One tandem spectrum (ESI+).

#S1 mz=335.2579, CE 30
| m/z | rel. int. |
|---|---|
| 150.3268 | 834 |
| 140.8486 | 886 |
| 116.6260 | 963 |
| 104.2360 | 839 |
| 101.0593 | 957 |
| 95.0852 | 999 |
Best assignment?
Tentative composition C21H35O3+. Some main peaks are unassigned, so the spectrum may be mixed. The spectrum may be mixed. RT = 259 s

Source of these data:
Species: Caenorhabditis elegans
Acquired on: Thermo Orbitrap ID-X Tribrid
Material: whole worms (day 1 adults)
Genotype: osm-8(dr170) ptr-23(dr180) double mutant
Medium: NGM plates with OP50, 51 mM NaCl
Method: positive mode lipidomics, C18
Time: day 1 adult
This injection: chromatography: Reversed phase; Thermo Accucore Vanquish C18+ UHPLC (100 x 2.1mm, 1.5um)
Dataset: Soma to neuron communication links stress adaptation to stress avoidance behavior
